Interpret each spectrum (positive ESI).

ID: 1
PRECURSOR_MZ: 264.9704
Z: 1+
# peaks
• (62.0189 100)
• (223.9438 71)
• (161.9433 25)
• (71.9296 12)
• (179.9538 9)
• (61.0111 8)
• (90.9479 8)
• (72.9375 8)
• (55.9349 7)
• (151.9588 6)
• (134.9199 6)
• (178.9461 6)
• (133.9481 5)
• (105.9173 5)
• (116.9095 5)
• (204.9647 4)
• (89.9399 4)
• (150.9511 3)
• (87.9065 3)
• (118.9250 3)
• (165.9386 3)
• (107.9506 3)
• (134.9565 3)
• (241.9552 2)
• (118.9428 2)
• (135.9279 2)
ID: Reads as inorganic or metal-containing ion. tR 14.6 min.

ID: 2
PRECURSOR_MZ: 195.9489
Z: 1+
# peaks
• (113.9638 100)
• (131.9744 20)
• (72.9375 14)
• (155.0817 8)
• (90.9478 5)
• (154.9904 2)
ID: Reads as inorganic or metal-containing ion. tR 14.8 min.

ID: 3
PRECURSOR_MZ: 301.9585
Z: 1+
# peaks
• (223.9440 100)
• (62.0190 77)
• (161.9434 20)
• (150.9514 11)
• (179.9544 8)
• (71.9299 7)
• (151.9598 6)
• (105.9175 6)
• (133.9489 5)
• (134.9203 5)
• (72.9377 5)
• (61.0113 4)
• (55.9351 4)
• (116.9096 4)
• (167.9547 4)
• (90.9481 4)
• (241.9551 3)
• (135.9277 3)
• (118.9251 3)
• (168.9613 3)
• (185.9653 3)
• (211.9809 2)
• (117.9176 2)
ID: Reads as inorganic or metal-containing ion. tR 15.0 min.

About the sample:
Acquired on: Q Exactive
Preparation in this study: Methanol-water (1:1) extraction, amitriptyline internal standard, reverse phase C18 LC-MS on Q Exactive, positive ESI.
Medium: diluted BHI
Setting: anaerobic
Extract: methanol-water (1:1)
Method: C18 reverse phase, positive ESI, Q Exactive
Run type: medium control
Treatment: reference chemical mix
Time: 0 h
Project: Bacteroides thetaiotaomicron
Keywords: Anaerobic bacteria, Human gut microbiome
